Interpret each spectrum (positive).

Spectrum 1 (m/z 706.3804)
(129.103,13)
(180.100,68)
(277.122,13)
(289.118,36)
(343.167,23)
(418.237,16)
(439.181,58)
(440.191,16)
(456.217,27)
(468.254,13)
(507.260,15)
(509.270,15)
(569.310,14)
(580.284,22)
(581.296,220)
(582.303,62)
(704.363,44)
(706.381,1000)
No formula scored well. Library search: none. Retention time: 4.4 min.

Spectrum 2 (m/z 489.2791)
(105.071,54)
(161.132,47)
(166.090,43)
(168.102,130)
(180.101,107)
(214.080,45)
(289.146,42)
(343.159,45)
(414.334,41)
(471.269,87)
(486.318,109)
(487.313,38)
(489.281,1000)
Best ion formula, uncertain: C26H42NaO7+. Another ion of the same compound would help confirm this. Retention time: 4.3 min.

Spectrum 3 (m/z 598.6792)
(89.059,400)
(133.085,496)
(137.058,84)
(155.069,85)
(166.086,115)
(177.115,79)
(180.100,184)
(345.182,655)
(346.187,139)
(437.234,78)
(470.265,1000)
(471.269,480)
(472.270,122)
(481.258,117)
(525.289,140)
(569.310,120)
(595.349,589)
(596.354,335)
By mass alone: 166.086 C9H12NO2+, 89.059 C4H9O2+. No formula scored well. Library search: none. Retention time: 4.2 min.

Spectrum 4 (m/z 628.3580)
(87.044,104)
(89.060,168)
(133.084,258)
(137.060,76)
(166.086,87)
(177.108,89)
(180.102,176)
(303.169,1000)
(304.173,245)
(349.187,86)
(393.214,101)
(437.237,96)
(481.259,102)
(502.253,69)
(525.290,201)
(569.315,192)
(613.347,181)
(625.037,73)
By mass alone: 89.060 C4H9O2+, 87.044 C4H7O2+. No formula scored well. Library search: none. Retention time: 4.3 min.

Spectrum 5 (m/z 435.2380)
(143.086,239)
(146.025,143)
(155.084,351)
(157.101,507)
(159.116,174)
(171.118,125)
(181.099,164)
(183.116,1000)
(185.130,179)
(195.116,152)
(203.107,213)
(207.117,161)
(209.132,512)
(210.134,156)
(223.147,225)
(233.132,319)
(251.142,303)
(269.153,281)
Likely formula C24H34O7 ([M+H]+, ion C24H35O7+). Retention time: 4.6 min.
Chance of each structure: CCC(C)C(=O)OC1CC(C(=O)O)C=C2C=CC(C)C(CCC(O)CC(O)CC(=O)O)C21 as [M+H-H2O]+: 13% | CCC(C)C(=O)OC1CC(C(=O)O)C=C2C=CC(C)C(CCC3CC(O)CC(=O)O3)C21 as [M+H]+ (in silico): 8% | none of these: 79%
Assigned peaks: 155.084 C12H11+ | 157.101 C12H13+ | 159.116 C12H15+ | 181.099 C14H13+ | 183.116 C14H15+ | 195.116 C15H15+ | 209.132 C16H17+ | 223.147 C17H19+ | 233.132 C18H17+ | 269.153 C18H21O2+

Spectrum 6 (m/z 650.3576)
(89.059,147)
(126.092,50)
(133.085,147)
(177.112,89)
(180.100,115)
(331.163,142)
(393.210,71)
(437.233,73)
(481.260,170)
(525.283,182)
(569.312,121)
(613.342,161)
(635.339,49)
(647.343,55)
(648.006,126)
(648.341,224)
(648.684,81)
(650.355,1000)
By mass alone: 133.085 C6H13O3+, 89.059 C4H9O2+. No formula scored well. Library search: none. Retention time: 4.3 min.

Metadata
Organism or sample type: Homo sapiens
Instrument: maXis
Preparation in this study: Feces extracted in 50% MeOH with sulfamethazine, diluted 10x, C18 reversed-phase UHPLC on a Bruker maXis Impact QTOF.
Method: C18 RP-UHPLC, Bruker maXis Impact
Clinical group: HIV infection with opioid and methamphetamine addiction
Treatment: no buffer
Extract: 50% methanol
Material: feces
Title: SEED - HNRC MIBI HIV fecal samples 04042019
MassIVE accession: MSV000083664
